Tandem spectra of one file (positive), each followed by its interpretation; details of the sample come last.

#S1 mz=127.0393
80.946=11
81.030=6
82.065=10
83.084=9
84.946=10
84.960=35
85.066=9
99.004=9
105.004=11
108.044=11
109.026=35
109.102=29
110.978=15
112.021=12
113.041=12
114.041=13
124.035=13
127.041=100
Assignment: Ion formula probably C6H7O3+. RT = 2.5 min

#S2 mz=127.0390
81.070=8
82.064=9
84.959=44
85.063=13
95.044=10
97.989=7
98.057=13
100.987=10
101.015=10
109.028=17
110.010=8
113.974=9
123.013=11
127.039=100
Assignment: Ion formula probably C6H7O3+. This scan alone may not settle the call. RT = 2.5 min

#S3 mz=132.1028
75.023=4
84.958=8
86.096=100 "C5H12N+ (CH2O2 lost)"
87.098=5
88.021=8
91.037=10
91.948=5
97.993=8
105.031=5
106.029=16
113.961=12
115.963=8
117.000=4
117.961=7
132.103=22 "precursor"
Assignment: Likely formula C6H13NO2 ([M+H]+, ion C6H14NO2+). Class: Carboxylic acids and derivatives. This scan alone may not settle the call. RT = 2.5 min

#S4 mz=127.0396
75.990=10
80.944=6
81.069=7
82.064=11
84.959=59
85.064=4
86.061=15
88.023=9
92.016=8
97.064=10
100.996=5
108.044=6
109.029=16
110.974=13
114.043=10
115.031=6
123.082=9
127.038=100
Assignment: Ion formula probably C6H7O3+. This scan alone may not settle the call. RT = 2.5 min

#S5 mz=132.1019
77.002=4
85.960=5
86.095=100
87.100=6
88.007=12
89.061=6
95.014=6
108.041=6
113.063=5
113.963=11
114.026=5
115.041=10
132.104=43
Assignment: Composition C6H14NO2+; not identified further. RT = 2.5 min

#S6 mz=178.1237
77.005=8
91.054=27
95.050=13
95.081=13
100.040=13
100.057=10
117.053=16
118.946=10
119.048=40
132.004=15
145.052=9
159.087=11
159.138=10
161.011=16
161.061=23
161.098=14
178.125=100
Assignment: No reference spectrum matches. No formula scored well. Neutral losses: NH3 to 161.098. By mass alone: 95.050 C6H7O+, 91.054 C7H7+. Commonly read as 91.054 (benzyl or tropylium), though other structures fit. RT = 2.5 min

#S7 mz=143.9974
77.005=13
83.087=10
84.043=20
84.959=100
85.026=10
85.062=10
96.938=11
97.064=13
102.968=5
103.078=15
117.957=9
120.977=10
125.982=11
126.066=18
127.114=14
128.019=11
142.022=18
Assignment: Likely inorganic or metal-containing ion. This scan alone may not settle the call. RT = 2.5 min

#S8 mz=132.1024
79.027=4
86.097=100 "C5H12N+ (CH2O2 lost)"
93.033=7
109.023=10
113.064=4
113.964=20
115.963=5
132.102=42 "precursor"
Assignment: Likely formula C6H13NO2 ([M+H]+, ion C6H14NO2+). This scan alone may not settle the call. RT = 2.5 min

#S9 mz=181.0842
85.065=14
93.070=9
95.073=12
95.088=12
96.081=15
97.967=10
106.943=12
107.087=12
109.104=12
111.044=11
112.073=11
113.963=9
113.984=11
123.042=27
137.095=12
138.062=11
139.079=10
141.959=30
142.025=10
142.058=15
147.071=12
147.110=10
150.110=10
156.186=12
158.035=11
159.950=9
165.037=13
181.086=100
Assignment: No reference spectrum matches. No formula scored well. Neutral losses: CO2 to 137.095. RT = 2.6 min

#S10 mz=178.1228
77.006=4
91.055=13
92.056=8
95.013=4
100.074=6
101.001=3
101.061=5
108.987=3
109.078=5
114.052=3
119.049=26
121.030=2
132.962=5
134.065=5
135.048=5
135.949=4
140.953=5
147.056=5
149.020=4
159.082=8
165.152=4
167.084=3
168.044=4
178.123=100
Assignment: Ion formula probably C11H16NO+. RT = 2.6 min

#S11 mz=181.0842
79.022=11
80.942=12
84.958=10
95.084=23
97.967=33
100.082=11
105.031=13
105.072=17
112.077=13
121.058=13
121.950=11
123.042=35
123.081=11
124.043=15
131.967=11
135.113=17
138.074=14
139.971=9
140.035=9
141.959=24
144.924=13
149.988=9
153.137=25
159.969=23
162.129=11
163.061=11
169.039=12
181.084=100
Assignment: Ion formula probably C8H14NaO3+. Much of the strong signal is not assigned to this ion. RT = 2.6 min

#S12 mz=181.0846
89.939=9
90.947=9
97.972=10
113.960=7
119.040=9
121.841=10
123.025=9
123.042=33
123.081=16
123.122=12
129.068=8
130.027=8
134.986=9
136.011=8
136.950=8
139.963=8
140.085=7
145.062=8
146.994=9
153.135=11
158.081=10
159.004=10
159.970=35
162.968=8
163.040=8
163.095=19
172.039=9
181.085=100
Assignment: Ion formula probably C8H14NaO3+. Another ion of the same compound would help confirm this. RT = 2.6 min

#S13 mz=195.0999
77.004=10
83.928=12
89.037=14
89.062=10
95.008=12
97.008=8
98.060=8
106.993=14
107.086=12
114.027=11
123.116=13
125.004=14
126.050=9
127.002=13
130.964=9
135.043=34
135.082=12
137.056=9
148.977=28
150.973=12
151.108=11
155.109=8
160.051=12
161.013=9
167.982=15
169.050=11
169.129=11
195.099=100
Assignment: Ion formula probably C9H16NaO3+. Another ion of the same compound would help confirm this. RT = 2.6 min

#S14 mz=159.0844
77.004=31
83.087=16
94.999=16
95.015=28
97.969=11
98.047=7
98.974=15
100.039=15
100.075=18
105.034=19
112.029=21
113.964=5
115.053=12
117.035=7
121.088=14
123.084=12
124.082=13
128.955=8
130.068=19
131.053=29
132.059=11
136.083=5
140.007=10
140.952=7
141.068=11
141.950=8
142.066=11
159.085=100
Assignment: Composition C8H15OS+; not identified further. This scan alone may not settle the call. Much of the strong signal is not assigned to this ion. RT = 2.7 min

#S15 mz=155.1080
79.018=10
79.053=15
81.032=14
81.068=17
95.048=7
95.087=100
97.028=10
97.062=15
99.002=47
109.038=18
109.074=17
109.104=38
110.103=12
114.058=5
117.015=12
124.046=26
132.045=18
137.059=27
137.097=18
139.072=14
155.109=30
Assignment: Ion formula probably C9H15O2+. This scan alone may not settle the call. RT = 2.7 min

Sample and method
MS platform: maXis
Run type: blank
Title: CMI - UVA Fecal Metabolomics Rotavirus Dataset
Tags: CMI, GNPS, Fecal, Metabolomics
